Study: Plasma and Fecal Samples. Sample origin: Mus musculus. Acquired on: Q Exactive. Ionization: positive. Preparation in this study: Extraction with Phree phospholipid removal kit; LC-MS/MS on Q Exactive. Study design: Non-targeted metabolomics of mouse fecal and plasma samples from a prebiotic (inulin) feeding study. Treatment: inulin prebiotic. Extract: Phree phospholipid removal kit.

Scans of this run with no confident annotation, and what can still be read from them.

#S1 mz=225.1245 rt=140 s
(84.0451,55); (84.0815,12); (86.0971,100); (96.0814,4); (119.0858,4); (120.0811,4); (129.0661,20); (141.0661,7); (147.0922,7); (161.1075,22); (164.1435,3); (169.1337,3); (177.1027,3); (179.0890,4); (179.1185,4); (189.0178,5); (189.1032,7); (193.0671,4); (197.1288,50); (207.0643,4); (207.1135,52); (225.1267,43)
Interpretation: C11H17N2O3+; most likely C11H16N2O3 as [M+H]+. No structure assigned. Confidence 0.78.
Fragment ions: 84.0451: C4H6NO+ | 84.0815: C5H10N+ | 86.0971: C5H12N+ | 96.0814: C6H10N+ | 129.0661: C5H9N2O2+ (C6H8O lost) | 141.0661: C6H9N2O2+ (C5H8O lost) | 147.0922: C9H11N2+ (C2H6O3 lost) | 161.1075: C10H13N2+ (CH2O2 + H2O lost) | 179.1185: C10H15N2O+ (CH2O2 lost) | 189.1032: C11H13N2O+ (2 H2O lost) | 197.1288: C10H17N2O2+ (CO lost) | 207.1135: C11H15N2O2+ (H2O lost)

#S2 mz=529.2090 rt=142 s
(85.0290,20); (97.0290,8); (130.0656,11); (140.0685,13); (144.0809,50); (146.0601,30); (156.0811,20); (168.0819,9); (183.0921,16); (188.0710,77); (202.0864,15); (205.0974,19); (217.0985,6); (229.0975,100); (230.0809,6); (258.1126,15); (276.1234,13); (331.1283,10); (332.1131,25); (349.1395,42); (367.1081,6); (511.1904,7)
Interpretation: Fragments with one fitting formula: 168.0819 C12H10N+, 156.0811 C11H10N+, 144.0809 C10H10N+, 130.0656 C9H8N+, 97.0290 C5H5O2+, 85.0290 C4H5O2+. No confident formula. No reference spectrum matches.

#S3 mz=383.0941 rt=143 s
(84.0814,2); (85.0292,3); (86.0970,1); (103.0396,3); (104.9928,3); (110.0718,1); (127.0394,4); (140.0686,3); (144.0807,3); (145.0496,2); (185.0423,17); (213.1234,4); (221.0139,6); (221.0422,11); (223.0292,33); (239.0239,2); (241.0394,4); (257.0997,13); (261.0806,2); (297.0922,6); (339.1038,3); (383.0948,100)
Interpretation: The ion is C15H20NaO10+. A better scan would help confirm this.

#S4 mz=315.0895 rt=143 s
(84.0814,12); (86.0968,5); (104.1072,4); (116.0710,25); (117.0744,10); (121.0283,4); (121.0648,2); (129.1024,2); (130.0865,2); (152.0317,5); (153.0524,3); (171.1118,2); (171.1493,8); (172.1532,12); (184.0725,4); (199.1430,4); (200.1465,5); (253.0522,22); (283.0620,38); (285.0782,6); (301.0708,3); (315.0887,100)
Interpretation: Fragments with one fitting formula: 104.1072 C5H14NO+, 86.0968 C5H12N+, 84.0814 C5H10N+. No confident formula. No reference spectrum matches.

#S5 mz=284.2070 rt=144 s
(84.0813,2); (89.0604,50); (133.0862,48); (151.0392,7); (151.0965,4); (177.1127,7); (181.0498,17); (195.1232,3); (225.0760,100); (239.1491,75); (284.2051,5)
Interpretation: The ion is C12H30NO6+. Likely class: Organooxygen compounds. Confidence 0.94.
Fragment ions: 89.0604: C4H9O2+ | 133.0862: C6H13O3+ | 239.1491: C10H23O6+ (C2H7N lost) | 284.2051: C12H30NO6+ (precursor)

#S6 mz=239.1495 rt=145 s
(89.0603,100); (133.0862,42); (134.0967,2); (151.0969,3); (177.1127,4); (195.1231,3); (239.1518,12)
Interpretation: Likely pentaethylene glycol, OCCOCCOCCOCCOCCO (C10H22O6, [M+H]+). Confidence 0.90.
Structure candidates for C10H22O6 [M+H]+, most likely first: 0.90 pentaethylene glycol, OCCOCCOCCOCCOCCO | 0.10 not listed
Fragment ions: 89.0603: C4H9O2+ (piece *CCOCCO) | 133.0862: C6H13O3+ (piece *CCOCCOCCO) | 177.1127: C8H17O4+ (piece *CCOCCOCCOCCO) | 239.1518: C10H23O6+ (precursor)

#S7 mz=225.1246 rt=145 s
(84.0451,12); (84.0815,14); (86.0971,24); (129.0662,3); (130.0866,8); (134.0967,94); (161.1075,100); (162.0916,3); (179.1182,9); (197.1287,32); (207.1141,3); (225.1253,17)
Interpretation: [M+H]+ of C11H16N2O3; best candidate, uncertain: 2-amino-6-(2-formylpyrrol-1-yl)hexanoic acid, NC(CCCCn1cccc1C=O)C(=O)O. Confidence 0.53.
Structure candidates for C11H16N2O3 [M+H]+, most likely first: 0.53 2-amino-6-(2-formylpyrrol-1-yl)hexanoic acid, NC(CCCCn1cccc1C=O)C(=O)O | 0.47 not listed
Fragment ions: 84.0451: C4H6NO+ | 84.0815: C5H10N+ | 86.0971: C5H12N+ | 130.0866: C6H12NO2+ (C5H5NO lost) | 134.0967: C9H12N+ (C2H5NO3 lost) | 161.1075: C10H13N2+ (CH2O2 + H2O lost) | 179.1182: C10H15N2O+ (CH2O2 lost) | 197.1287: C10H17N2O2+ (CO lost) | 225.1253: C11H17N2O3+ (precursor)

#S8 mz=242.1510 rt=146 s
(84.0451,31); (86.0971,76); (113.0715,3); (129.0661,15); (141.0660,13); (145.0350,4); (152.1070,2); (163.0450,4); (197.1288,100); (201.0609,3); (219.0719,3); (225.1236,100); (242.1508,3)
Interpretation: [M+H]+ of C11H19N3O3; a weak lead is CC(C)CC1NC(=O)C(CCC(N)=O)NC1=O or something close to it. Likely class: Carboxylic acids and derivatives. Confidence 0.64.
Structure candidates for C11H19N3O3 [M+H]+, most likely first: 0.64 CC(C)CC1NC(=O)C(CCC(N)=O)NC1=O | 0.03 3-(5-butan-2-yl-3,6-dioxopiperazin-2-yl)propanamide, CCC(C)C1NC(=O)C(CCC(N)=O)NC1=O (in silico) | 0.33 not listed
Fragment ions: 84.0451: C4H6NO+ | 86.0971: C5H12N+ | 129.0661: C5H9N2O2+ | 141.0660: C6H9N2O2+ | 197.1288: C10H17N2O2+ (CH3NO lost) | 225.1236: C11H17N2O3+ (NH3 lost) | 242.1508: C11H20N3O3+ (precursor)

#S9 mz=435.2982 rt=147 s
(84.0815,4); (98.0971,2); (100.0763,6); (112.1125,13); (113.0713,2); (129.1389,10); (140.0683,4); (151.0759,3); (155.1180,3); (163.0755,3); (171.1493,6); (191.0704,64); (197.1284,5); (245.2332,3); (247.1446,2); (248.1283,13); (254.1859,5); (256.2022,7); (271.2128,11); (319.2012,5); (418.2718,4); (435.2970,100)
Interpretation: Fragments with one fitting formula: 129.1389 C7H17N2+, 112.1125 C7H14N+, 100.0763 C5H10NO+, 84.0815 C5H10N+. Ranked ion formulas (unconfirmed): C23H39N4O4+ (score 0.47, explains 96%). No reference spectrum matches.

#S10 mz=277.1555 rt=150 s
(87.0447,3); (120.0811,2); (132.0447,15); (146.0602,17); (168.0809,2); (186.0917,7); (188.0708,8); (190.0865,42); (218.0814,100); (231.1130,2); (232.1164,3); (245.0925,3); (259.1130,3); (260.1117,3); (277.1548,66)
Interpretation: Tentative composition C15H21N2O3+. Confidence 0.81.
Structure candidates for C15H21N2O3 [M]+, most likely first: 0.13 C[N+](C)(C)CCOC(=O)CC1C(=O)Nc2ccccc21 (in silico) | 0.87 not listed
Fragment ions: 132.0447: C8H6NO+ | 146.0602: C9H8NO+ | 186.0917: C12H12NO+ (C3H9NO2 lost) | 188.0708: C11H10NO2+ (C4H11NO lost) | 190.0865: C11H12NO2+ (C4H9NO lost) | 218.0814: C12H12NO3+ (C3H9N lost) | 277.1548: C15H21N2O3+ (precursor)

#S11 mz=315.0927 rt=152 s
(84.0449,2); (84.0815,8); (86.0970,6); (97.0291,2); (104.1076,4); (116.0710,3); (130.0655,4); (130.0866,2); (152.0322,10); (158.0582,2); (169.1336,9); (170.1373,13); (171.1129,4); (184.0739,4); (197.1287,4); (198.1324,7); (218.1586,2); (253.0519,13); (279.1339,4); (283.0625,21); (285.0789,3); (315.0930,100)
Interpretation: Fragments with one fitting formula: 130.0866 C6H12NO2+, 130.0655 C9H8N+, 116.0710 C5H10NO2+, 104.1076 C5H14NO+, 97.0291 C5H5O2+, 86.0970 C5H12N+, 84.0815 C5H10N+, 84.0449 C4H6NO+. No confident formula. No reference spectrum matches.

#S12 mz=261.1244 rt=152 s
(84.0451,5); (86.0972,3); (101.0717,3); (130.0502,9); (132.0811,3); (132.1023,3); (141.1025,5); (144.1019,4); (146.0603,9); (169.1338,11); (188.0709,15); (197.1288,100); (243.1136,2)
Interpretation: Tentative composition C14H17N2O3+.

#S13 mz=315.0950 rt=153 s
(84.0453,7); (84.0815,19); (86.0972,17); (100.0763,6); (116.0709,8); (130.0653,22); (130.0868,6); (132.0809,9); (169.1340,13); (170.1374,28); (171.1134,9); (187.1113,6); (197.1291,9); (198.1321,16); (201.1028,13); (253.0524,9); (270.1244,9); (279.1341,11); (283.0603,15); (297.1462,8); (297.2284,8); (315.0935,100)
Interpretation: Fragments with one fitting formula: 171.1134 C8H15N2O2+, 132.0809 C9H10N+, 130.0868 C6H12NO2+, 130.0653 C9H8N+, 116.0709 C5H10NO2+, 100.0763 C5H10NO+, 86.0972 C5H12N+, 84.0815 C5H10N+, 84.0453 C4H6NO+. No confident formula. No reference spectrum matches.

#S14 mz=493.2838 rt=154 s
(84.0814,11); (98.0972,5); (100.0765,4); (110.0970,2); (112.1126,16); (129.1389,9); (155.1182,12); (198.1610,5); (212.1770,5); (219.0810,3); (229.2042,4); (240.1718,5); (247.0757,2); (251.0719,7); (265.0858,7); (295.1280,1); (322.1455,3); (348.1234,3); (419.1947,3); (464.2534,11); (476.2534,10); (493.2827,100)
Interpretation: [M+H]+ of C28H36N4O4; a weak lead is O=C1CC2NCCCNCCCCN(CCCN1)C(=O)C1c3c(cccc32)OC1c1ccc(O)cc1 or something close to it. Confidence 0.51.
Structure candidates for C28H36N4O4 [M+H]+, most likely first: 0.30 O=C1C2c3cc(ccc3OC2c2ccc(O)cc2)C2CC(O)=NCCCN1CCCCNCCCN2 | 0.18 O=C1CC2NCCCNCCCCN(CCCN1)C(=O)C1c3c(cccc32)OC1c1ccc(O)cc1 | 0.08 O=C1CC2NCCCNCCCCN(CCCN1)C(=O)C=Cc1ccc(O)c(c1)Oc1ccc2cc1 | 0.44 not listed
Fragment ions: 84.0814: C5H10N+ | 98.0972: C6H12N+ | 100.0765: C5H10NO+ | 110.0970: C7H12N+ | 112.1126: C7H14N+ | 129.1389: C7H17N2+ | 155.1182: C8H15N2O+ | 198.1610: C10H20N3O+ | 212.1770: C11H22N3O+ | 219.0810: C16H11O+ | 240.1718: C12H22N3O2+ | 247.0757: C17H11O2+ | 251.0719: C16H11O3+ | 265.0858: C17H13O3+ | 322.1455: C20H20NO3+ | 348.1234: C21H18NO4+ | 464.2534: C27H34N3O4+ (CH3N lost) | 476.2534: C28H34N3O4+ (NH3 lost) | 493.2827: C28H37N4O4+ (precursor)

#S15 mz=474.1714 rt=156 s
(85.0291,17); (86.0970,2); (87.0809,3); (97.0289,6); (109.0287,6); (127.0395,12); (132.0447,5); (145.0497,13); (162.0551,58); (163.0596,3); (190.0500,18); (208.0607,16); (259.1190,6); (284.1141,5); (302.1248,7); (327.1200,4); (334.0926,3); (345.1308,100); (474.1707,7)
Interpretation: [M+H]+ of C20H23N7O7; a weak lead is Folinic acid, Nc1nc(=O)c2c([nH]1)NCC(CNc1ccc(C(=O)NC(CCC(=O)O)C(=O)O)cc1)N2C=O or something close to it. Confidence 0.52.
Structure candidates for C20H23N7O7 [M+H]+, most likely first: 0.34 Folinic acid, Nc1nc(=O)c2c([nH]1)NCC(CNc1ccc(C(=O)NC(CCC(=O)O)C(=O)O)cc1)N2C=O | 0.09 10-Formyltetrahydrofolate, Nc1nc2c(c(=O)[nH]1)NC(CN(C=O)c1ccc(C(=O)NC(CCC(=O)O)C(=O)O)cc1)CN2 | 0.03 CN1C(=O)c2nc(N)nc(=O)n2CC1CNc1ccc(C(=O)NC(CCC(=O)O)C(=O)O)cc1 | 0.54 not listed
Fragment ions: 85.0291: C4H5O2+ | 97.0289: C5H5O2+ | 109.0287: C6H5O2+ | 127.0395: C6H7O3+ | 132.0447: C8H6NO+ | 145.0497: C6H9O4+ | 162.0551: C9H8NO2+ | 190.0500: C10H8NO3+ | 208.0607: C10H10NO4+ | 345.1308: C15H17N6O4+ | 474.1707: C20H24N7O7+ (precursor)
